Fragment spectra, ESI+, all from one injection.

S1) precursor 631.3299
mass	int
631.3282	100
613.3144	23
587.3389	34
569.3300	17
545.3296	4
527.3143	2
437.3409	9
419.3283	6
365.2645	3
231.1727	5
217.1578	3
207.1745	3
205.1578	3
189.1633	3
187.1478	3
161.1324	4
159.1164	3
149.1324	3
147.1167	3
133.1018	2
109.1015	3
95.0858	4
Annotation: Ion C29H52NaO13+, likely [M+Na]+ of C29H52O13; structure open. A better scan would help confirm this. Estimated probability 0.76. tR 5.3 min.

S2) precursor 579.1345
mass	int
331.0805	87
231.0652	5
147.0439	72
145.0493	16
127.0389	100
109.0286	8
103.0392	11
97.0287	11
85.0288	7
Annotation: Tentatively tricin 7-(6-malonylglucoside), COc1cc(-c2cc(=O)c3c(O)cc(OC4OC(COC(=O)CC(=O)O)C(O)C(O)C4O)cc3o2)cc(OC)c1O or a related isomer (C26H26O15, [M+H]+). A better scan would help confirm this. Estimated probability 0.59. tR 5.3 min.
Structure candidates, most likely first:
- COc1cc(-c2[o+]c3cc(O)cc(O)c3cc2OC2OC(COC(=O)CC(=O)O)C(O)C(O)C2O)cc(OC)c1O as [M]+, p=13%
- tricin 7-(6-malonylglucoside), COc1cc(-c2cc(=O)c3c(O)cc(OC4OC(COC(=O)CC(=O)O)C(O)C(O)C4O)cc3o2)cc(OC)c1O as [M+H]+, p=7%
- something else, p=80%

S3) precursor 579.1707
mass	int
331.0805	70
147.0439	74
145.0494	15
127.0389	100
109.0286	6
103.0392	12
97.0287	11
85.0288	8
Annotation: Assigned ions: 147.0439 C9H7O2+, 127.0389 C6H7O3+. Tentatively Cc1occc(=O)c1OC1OC(COC(=O)CC(C)(O)CC(=O)O)C(O)C(OC(=O)C=Cc2ccc(O)cc2)C1O or a related isomer (C27H30O14, [M+H]+). Likely class: Saccharolipids. Estimated probability 0.52. tR 5.3 min.
Structure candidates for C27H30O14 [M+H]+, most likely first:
- Cc1occc(=O)c1OC1OC(COC(=O)CC(C)(O)CC(=O)O)C(O)C(OC(=O)C=Cc2ccc(O)cc2)C1O, p=27%
- Cc1occc(=O)c1OC1OC(COC(=O)CC(C)(O)CC(=O)O)C(OC(=O)C=Cc2ccc(O)cc2)C(O)C1O, p=14%
- Cc1occc(=O)c1OC1OC(COC(=O)CC(C)(O)CC(=O)O)C(O)C(O)C1OC(=O)C=Cc1ccc(O)cc1, p=13%
- something else, p=46%

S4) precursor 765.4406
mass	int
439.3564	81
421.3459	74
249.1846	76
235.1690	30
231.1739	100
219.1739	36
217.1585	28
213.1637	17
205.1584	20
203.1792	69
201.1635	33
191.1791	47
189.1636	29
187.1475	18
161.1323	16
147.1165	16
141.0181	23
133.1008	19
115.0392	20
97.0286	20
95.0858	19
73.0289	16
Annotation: Assigned ions: 439.3564 C30H47O2+, 421.3459 C30H45O+, 249.1846 C16H25O2+, 231.1739 C16H23O+, 203.1792 C15H23+, 191.1791 C14H23+. Ion C41H65O13+, likely [M+H]+ of C41H64O13; structure open. Estimated probability 0.75. tR 5.4 min.

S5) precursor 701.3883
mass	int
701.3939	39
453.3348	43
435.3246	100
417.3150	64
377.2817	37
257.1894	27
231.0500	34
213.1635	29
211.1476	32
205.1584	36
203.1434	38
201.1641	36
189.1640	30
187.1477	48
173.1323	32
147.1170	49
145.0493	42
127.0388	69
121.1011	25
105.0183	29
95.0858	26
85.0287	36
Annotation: Tentative composition C39H57O11+. Estimated probability 0.90. tR 5.5 min.

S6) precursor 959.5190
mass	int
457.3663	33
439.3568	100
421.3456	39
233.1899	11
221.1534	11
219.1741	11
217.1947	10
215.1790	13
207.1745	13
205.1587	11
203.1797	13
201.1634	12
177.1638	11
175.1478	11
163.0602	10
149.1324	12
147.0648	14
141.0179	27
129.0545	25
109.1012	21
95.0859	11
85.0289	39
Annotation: Tentatively soyasaponin A3, CC1OC(OC2C(OC3C(OC4CCC5(C)C(CCC6(C)C5CC=C5C7CC(C)(C)C(O)C(O)C7(C)CCC56C)C4(C)CO)OC(C(=O)O)C(O)C3O)OC(CO)C(O)C2O)C(O)C(O)C1O or a related isomer (C48H78O19, [M+H]+). Estimated probability 0.53. tR 5.5 min.
Structure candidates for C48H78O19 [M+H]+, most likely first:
- CC1OC(OC2C(OC3C(OC4CCC5(C)C(CCC6(C)C5CC=C5C7CC(C)(CO)CC(O)C7(C)CCC56C)C4(C)CO)OC(C(=O)O)C(O)C3O)OC(CO)C(O)C2O)C(O)C(O)C1O, p=20%
- soyasaponin A3, CC1OC(OC2C(OC3C(OC4CCC5(C)C(CCC6(C)C5CC=C5C7CC(C)(C)C(O)C(O)C7(C)CCC56C)C4(C)CO)OC(C(=O)O)C(O)C3O)OC(CO)C(O)C2O)C(O)C(O)C1O, p=10%
- something else, p=70%

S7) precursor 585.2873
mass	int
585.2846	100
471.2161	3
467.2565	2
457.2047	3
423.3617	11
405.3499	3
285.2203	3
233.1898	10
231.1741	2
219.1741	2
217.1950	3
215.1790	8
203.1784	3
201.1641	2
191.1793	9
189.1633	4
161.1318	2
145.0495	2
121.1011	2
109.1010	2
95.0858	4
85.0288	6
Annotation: Tentative composition C27H46NaO12+. A better scan would help confirm this. Estimated probability 0.80. tR 5.5 min.

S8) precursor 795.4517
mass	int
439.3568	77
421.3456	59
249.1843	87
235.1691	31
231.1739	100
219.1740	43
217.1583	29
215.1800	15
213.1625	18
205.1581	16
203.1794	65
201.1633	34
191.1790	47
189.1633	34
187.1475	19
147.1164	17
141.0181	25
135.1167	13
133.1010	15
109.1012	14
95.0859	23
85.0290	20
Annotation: Likely Wedelin, CC1(C)CCC2(C(=O)OC3OC(CO)C(O)C(O)C3O)CCC3(C)C(=CCC4C5(C)CCC(OC6OC(C(=O)O)C(O)C(O)C6O)C(C)(C)C5CCC43C)C2C1 or a close isomer (C42H66O14, [M+H]+). Estimated probability 0.76. tR 5.5 min.

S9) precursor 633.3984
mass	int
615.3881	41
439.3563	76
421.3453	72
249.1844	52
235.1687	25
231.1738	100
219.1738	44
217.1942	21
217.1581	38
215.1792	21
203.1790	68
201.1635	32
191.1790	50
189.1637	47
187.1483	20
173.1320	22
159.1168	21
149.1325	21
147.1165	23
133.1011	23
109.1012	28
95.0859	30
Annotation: Peaks explained: 439.3563 C30H47O2+, 421.3453 C30H45O+, 231.1738 C16H23O+, 203.1790 C15H23+. Likely Calenduloside E, CC1(C)CCC2(C(=O)O)CCC3(C)C(=CCC4C5(C)CCC(OC6OC(C(=O)O)C(O)C(O)C6O)C(C)(C)C5CCC43C)C2C1 or a close isomer (C36H56O9, [M+H]+). Estimated probability 0.76. tR 5.6 min.

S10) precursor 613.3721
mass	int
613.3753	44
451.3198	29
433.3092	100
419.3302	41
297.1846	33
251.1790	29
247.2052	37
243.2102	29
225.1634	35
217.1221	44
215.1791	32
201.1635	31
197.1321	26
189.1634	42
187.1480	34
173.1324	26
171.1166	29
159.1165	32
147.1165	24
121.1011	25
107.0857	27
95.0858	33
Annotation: Fragments: 433.3092 C30H41O2+, 419.3302 C30H43O+, 247.2052 C17H27O+, 225.1634 C17H21+, 217.1221 C14H17O2+, 189.1634 C14H21+. Tentative composition C36H53O8+. Estimated probability 0.65. tR 5.6 min.

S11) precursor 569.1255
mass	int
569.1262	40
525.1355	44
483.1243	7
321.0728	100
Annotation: Likely 6''-O-Malonylwistin, COc1ccc(-c2coc3cc(OC4OC(COC(=O)CC(=O)O)C(O)C(O)C4O)c(OC)cc3c2=O)cc1 or a close isomer (C26H26O13, [M+Na]+). Estimated probability 0.84. tR 5.6 min.
Structure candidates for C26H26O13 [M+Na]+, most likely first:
- 6''-O-Malonylwistin, COc1ccc(-c2coc3cc(OC4OC(COC(=O)CC(=O)O)C(O)C(O)C4O)c(OC)cc3c2=O)cc1, p=17%
- something else, p=83%

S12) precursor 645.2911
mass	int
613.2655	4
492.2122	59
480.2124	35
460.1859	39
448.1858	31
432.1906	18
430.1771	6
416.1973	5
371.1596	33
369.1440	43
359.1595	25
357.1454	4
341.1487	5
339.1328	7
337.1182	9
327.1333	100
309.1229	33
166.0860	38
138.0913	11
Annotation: Tentatively C=CC1=C(C)C(CC2=NC(=C3c4[nH]c(Cc5[nH]c(C=O)c(C)c5CCO)c(C)c4C(=O)C3C(=O)OC)C(CCC(=O)O)C2C)NC1=O or a related isomer (C35H40N4O8, [M+H]+). Likely class: Tetrapyrroles and derivatives. Estimated probability 0.51. tR 5.6 min.
Structure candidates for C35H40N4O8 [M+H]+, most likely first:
- C=CC1=C(C)C(CC2=NC(=C3c4[nH]c(Cc5[nH]c(C=O)c(C)c5CCO)c(C)c4C(=O)C3C(=O)OC)C(CCC(=O)O)C2C)NC1=O, p=30%
- something else, p=70%

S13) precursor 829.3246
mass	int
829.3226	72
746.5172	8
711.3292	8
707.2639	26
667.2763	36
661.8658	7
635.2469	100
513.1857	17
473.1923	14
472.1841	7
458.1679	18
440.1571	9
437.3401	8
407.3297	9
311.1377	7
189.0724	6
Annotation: Peaks explained: 707.2639 C36H44NaO13+, 458.1679 C24H25N3NaO5+, 440.1571 C24H23N3NaO4+. Tentatively C=CC1=C(C)C(Cc2[nH]c(C3c4[nH]c(Cc5[nH]c(C=O)c(C)c5CCOC5OC(CO)C(O)C(O)C5O)c(C)c4C(=O)C3C(=O)OC)c(CCC(=O)O)c2C)NC1=O or a related isomer (C41H50N4O13, [M+Na]+). Likely class: Tetrapyrroles and derivatives. Estimated probability 0.52. tR 5.6 min.
Structure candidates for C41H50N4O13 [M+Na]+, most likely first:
- C=CC1=C(C)C(Cc2[nH]c(C3c4[nH]c(Cc5[nH]c(C=O)c(C)c5CCOC5OC(CO)C(O)C(O)C5O)c(C)c4C(=O)C3C(=O)OC)c(CCC(=O)O)c2C)NC1=O, p=33%
- C=CC1=C(C)C(Cc2[nH]c(C3c4[nH]c(Cc5[nH]c(C=O)c(C)c5CCO)c(C)c4C(=O)C3C(=O)OC)c(CCC(=O)OC3OC(CO)C(O)C(O)C3O)c2C)NC1=O (in silico), p=3%
- something else, p=64%

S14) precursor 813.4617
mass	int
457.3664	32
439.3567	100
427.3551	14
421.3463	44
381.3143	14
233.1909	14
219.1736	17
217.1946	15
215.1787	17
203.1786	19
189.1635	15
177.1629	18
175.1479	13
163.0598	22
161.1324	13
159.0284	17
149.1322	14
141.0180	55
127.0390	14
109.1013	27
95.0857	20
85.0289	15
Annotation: Fragments: 457.3664 C30H49O3+, 439.3567 C30H47O2+, 421.3463 C30H45O+, 163.0598 C6H11O5+, 141.0180 C6H5O4+, 109.1013 C8H13+. Tentatively Kudzusaponin SA1, CC1(C)CC2C3=CCC4C5(C)CCC(OC6OC(C(=O)O)C(O)C(O)C6OC6OC(CO)C(O)C(O)C6O)C(C)(CO)C5CCC4(C)C3(C)CCC2(C)C(O)C1O or a related isomer (C42H68O15, [M+H]+). Estimated probability 0.52. tR 5.6 min.
Structure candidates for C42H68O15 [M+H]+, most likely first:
- Kudzusaponin SA1, CC1(C)CC2C3=CCC4C5(C)CCC(OC6OC(C(=O)O)C(O)C(O)C6OC6OC(CO)C(O)C(O)C6O)C(C)(CO)C5CCC4(C)C3(C)CCC2(C)C(O)C1O, p=16%
- something else, p=84%

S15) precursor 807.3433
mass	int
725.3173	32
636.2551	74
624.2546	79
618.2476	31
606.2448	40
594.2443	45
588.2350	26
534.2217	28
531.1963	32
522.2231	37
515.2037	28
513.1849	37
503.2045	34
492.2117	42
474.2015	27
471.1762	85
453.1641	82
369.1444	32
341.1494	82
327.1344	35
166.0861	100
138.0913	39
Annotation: Tentatively C=CC1=C(C)C(Cc2[nH]c(C3c4[nH]c(Cc5[nH]c(C=O)c(C)c5CCOC5OC(CO)C(O)C(O)C5O)c(C)c4C(=O)C3C(=O)OC)c(CCC(=O)O)c2C)NC1=O or a related isomer (C41H50N4O13, [M+H]+). Likely class: Tetrapyrroles and derivatives. Estimated probability 0.50. tR 5.6 min.
Structure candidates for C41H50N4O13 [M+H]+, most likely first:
- C=CC1=C(C)C(Cc2[nH]c(C3c4[nH]c(Cc5[nH]c(C=O)c(C)c5CCOC5OC(CO)C(O)C(O)C5O)c(C)c4C(=O)C3C(=O)OC)c(CCC(=O)O)c2C)NC1=O, p=10%
- something else, p=90%

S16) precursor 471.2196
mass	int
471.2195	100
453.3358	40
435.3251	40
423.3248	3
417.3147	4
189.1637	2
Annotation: Tentative composition C21H36NaO10+. A better scan would help confirm this. tR 5.6 min.

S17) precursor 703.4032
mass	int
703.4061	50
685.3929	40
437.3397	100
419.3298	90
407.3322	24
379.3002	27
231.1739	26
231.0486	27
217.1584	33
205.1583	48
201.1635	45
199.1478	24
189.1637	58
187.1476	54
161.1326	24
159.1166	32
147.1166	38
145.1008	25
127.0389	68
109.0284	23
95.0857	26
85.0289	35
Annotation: Peaks explained: 437.3397 C30H45O2+, 419.3298 C30H43O+, 189.1637 C14H21+, 127.0389 C6H7O3+. Tentative composition C39H59O11+. Estimated probability 0.81. tR 5.7 min.

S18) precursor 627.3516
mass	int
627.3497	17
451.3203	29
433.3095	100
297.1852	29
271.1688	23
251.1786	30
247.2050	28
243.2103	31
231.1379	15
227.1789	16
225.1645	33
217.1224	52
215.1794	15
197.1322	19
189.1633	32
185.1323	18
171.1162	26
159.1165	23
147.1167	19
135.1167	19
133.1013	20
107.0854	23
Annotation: Peaks explained: 433.3095 C30H41O2+, 217.1224 C14H17O2+. Tentative composition C36H51O9+. Estimated probability 0.88. tR 5.7 min.

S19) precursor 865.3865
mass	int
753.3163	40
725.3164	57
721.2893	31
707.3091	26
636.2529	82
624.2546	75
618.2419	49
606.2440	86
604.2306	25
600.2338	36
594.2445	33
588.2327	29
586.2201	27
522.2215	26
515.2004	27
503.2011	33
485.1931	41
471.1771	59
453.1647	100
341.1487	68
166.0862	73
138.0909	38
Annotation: Tentative composition C43H61O18+. Another ion of the same compound would help confirm this. tR 5.7 min.

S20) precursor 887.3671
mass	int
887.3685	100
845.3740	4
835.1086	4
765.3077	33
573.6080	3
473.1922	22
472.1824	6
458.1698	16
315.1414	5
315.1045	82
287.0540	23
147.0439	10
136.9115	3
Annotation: Ion C43H60NaO18+, likely [M+Na]+ of C43H60O18; structure open. Another ion of the same compound would help confirm this. Estimated probability 0.72. tR 5.7 min.

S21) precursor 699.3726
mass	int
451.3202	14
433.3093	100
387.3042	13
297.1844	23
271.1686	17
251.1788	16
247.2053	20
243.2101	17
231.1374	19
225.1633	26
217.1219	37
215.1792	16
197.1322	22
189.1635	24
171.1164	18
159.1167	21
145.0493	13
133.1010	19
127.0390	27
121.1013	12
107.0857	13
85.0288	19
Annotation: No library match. Candidate ion formulas, none certain: C39H55O11+ (100% of fragment height). The first would be C39H54O11 as [M+H]+. Fragments with one fitting formula: 171.1164 C13H15+, 159.1167 C12H15+, 133.1010 C10H13+, 127.0390 C6H7O3+, 85.0288 C4H5O2+. tR 5.8 min.

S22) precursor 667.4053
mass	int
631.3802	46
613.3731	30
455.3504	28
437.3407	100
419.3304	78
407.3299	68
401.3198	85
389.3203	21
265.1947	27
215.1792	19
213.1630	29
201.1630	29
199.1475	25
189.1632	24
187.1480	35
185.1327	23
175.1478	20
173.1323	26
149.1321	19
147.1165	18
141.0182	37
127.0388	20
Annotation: Fragment formulas: 437.3407 C30H45O2+, 407.3299 C29H43O+, 141.0182 C6H5O4+. Tentative composition C36H59O11+. Estimated probability 0.82. tR 5.8 min.

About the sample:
Organism or sample type: Cladrastis kentukea
MS platform: Orbitrap Fusion
Setting: botanical garden, adult live plants
Material: leaf
Project: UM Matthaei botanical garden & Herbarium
Keywords: Plant peptides
Accession: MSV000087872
